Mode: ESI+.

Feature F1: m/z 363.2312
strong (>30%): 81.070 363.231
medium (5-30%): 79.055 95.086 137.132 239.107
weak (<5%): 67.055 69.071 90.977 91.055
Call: Likely formula C25H30O2 ([M+H]+, ion C25H31O2+). Retention 8.0 min.
Peaks: 67.055 C5H7+; 79.055 C6H7+; 81.070 C6H9+; 95.086 C7H11+; 137.132 C10H17+; 239.107 C16H15O2+; 363.231 C25H31O2+ (precursor)

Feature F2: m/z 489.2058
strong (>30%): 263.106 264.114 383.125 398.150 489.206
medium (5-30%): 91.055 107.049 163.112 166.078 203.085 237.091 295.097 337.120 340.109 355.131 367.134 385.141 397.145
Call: Small ions: 91.055 C7H7+. Commonly read as 91.055 (benzyl or tropylium), though other structures fit. Tentative formulas, best first: C25H33N2O6S+, score 0.21. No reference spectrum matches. Retention 8.0 min.

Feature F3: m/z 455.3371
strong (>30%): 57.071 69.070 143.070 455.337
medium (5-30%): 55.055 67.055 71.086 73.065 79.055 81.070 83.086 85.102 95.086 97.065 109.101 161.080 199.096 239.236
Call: Tentative formulas, best first: C26H47O6+, score 0.86. The first would be C26H46O6 as [M+H]+. If C26H47O6+: fragment formulas: 199.096 C10H15O4+, 161.080 C7H13O4+, 143.070 C7H11O3+, 109.101 C8H13+, 97.065 C6H9O+, 95.086 C7H11+, 85.102 C6H13+, 83.086 C6H11+, 81.070 C6H9+, 79.055 C6H7+, 73.065 C4H9O+, 71.086 C5H11+, 69.070 C5H9+, 67.055 C5H7+, 57.071 C4H9+, 55.055 C4H7+. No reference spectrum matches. Retention 8.2 min.

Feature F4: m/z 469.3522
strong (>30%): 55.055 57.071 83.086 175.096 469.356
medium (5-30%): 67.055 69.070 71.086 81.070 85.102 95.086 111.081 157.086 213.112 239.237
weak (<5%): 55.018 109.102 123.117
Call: Ion formula probably C27H49O6+. Retention 8.4 min.
Peaks: 55.055 C4H7+; 57.071 C4H9+; 67.055 C5H7+; 69.070 C5H9+; 71.086 C5H11+; 81.070 C6H9+; 83.086 C6H11+; 85.102 C6H13+; 95.086 C7H11+; 109.102 C8H13+; 111.081 C7H11O+; 157.086 C8H13O3+; 175.096 C8H15O4+; 213.112 C11H17O4+; 239.237 C16H31O+; 469.356 C27H49O6+ (precursor)

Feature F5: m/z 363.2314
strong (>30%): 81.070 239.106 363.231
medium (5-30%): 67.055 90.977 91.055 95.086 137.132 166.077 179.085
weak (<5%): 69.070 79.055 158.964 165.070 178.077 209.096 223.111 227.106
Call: Likely formula C25H30O2 ([M+H]+, ion C25H31O2+). Retention 8.4 min.
Peaks: 67.055 C5H7+; 79.055 C6H7+; 81.070 C6H9+; 91.055 C7H7+; 95.086 C7H11+; 137.132 C10H17+; 165.070 C13H9+; 179.085 C14H11+; 209.096 C15H13O+; 239.106 C16H15O2+; 363.231 C25H31O2+ (precursor)

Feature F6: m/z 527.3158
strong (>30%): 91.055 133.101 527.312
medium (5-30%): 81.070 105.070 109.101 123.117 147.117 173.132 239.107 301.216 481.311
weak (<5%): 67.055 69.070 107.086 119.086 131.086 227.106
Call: Tentative formulas, best first: C35H43O4+, score 0.81. If C35H43O4+: peaks explained: 481.311 C34H41O2+, 301.216 C20H29O2+, 239.107 C16H15O2+, 227.106 C15H15O2+, 173.132 C13H17+, 147.117 C11H15+, 133.101 C10H13+, 131.086 C10H11+, 123.117 C9H15+, 109.101 C8H13+, 105.070 C8H9+, 91.055 C7H7+, 81.070 C6H9+, 69.070 C5H9+. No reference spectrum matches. Retention 8.5 min.

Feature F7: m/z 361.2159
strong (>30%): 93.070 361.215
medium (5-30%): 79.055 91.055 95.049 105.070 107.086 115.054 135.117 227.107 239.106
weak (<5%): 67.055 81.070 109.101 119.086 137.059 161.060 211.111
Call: Tentative formulas, best first: C25H29O2+, score 0.87. If C25H29O2+: fragment formulas: 239.106 C16H15O2+, 227.107 C15H15O2+, 211.111 C15H15O+, 161.060 C10H9O2+, 137.059 C8H9O2+, 135.117 C10H15+, 119.086 C9H11+, 115.054 C9H7+, 109.101 C8H13+, 107.086 C8H11+, 105.070 C8H9+, 95.049 C6H7O+, 93.070 C7H9+, 91.055 C7H7+, 81.070 C6H9+, 79.055 C6H7+, 67.055 C5H7+. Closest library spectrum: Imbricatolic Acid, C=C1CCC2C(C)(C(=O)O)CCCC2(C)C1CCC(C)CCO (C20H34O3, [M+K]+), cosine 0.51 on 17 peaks; too weak to name it. Retention 8.5 min.

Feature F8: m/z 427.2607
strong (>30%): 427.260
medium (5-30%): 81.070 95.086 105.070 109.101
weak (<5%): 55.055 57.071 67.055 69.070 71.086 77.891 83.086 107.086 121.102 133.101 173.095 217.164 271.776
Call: Small ions: 133.101 C10H13+, 121.102 C9H13+, 109.101 C8H13+, 107.086 C8H11+, 105.070 C8H9+, 95.086 C7H11+, 83.086 C6H11+, 81.070 C6H9+, 71.086 C5H11+, 69.070 C5H9+, 67.055 C5H7+, 57.071 C4H9+, 55.055 C4H7+. Tentative formulas, best first: C25H35N2O4+, score 0.19. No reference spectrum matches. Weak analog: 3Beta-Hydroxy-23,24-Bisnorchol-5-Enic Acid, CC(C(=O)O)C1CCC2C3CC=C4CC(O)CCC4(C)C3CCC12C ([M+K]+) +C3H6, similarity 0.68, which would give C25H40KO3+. Retention 8.5 min.

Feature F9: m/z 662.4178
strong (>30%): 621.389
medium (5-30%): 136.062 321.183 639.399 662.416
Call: Tentative formulas, best first: C37H61NO7P+, score 0.43. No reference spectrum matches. Retention 8.6 min.

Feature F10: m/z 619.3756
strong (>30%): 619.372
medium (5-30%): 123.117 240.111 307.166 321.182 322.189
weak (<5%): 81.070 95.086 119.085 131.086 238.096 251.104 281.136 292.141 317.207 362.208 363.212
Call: Small ions: 123.117 C9H15+, 119.085 C9H11+, 95.086 C7H11+, 81.070 C6H9+. No confident formula. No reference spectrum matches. Retention 8.6 min.

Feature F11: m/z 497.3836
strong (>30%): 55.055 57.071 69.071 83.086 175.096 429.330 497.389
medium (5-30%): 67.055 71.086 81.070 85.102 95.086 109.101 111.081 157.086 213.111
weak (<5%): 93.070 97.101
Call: Small ions: 109.101 C8H13+, 97.101 C7H13+, 95.086 C7H11+, 93.070 C7H9+, 85.102 C6H13+, 83.086 C6H11+, 81.070 C6H9+, 71.086 C5H11+, 69.071 C5H9+, 67.055 C5H7+, 57.071 C4H9+, 55.055 C4H7+. No confident formula. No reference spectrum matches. Retention 8.9 min.

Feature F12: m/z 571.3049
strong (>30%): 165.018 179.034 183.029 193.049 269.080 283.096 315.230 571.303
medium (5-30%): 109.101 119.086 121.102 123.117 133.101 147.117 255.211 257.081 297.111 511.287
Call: Tentative formulas, best first: C36H43O6+, score 0.52. If C36H43O6+: peaks explained: 511.287 C34H39O4+, 297.111 C18H17O4+, 283.096 C17H15O4+, 269.080 C16H13O4+, 257.081 C15H13O4+, 255.211 C19H27+, 193.049 C10H9O4+, 183.029 C8H7O5+, 179.034 C9H7O4+, 165.018 C8H5O4+, 147.117 C11H15+, 133.101 C10H13+, 123.117 C9H15+, 121.102 C9H13+, 119.086 C9H11+, 109.101 C8H13+. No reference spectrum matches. Retention 9.2 min.

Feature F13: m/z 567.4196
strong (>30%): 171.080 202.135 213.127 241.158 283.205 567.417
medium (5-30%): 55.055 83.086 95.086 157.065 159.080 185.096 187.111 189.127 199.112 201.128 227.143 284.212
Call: Ion formula probably C40H55O2+. Retention 9.6 min.
Peaks: 55.055 C4H7+; 83.086 C6H11+; 95.086 C7H11+; 157.065 C11H9O+; 159.080 C11H11O+; 171.080 C12H11O+; 185.096 C13H13O+; 187.111 C13H15O+; 189.127 C13H17O+; 199.112 C14H15O+; 201.128 C14H17O+; 202.135 C14H18O+•; 213.127 C15H17O+; 227.143 C16H19O+; 241.158 C17H21O+; 283.205 C20H27O+; 284.212 C20H28O+•; 567.417 C40H55O2+ (precursor)

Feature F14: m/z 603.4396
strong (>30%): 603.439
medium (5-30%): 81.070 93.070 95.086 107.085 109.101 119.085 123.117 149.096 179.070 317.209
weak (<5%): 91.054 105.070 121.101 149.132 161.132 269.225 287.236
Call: Ion formula probably C40H59O4+. Retention 9.9 min.
Peaks: 81.070 C6H9+; 91.054 C7H7+; 93.070 C7H9+; 95.086 C7H11+; 105.070 C8H9+; 107.085 C8H11+; 109.101 C8H13+; 119.085 C9H11+; 121.101 C9H13+; 123.117 C9H15+; 149.096 C10H13O+; 149.132 C11H17+; 179.070 C10H11O3+; 287.236 C20H31O+; 603.439 C40H59O4+ (precursor)

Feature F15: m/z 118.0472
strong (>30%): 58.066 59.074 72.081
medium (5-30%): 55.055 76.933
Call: Small ions: 55.055 C4H7+. No confident formula. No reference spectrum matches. Retention 12.3 min.

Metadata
Instrument: Q Exactive Plus
Setting: city: Blue Springs
Method: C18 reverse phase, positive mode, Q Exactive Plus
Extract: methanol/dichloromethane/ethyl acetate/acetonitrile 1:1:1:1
Material: backyard soil
State: MO
Study: Universtiy of Oklahoma USA soils 2019
Tags: soil, citizen science
Accession: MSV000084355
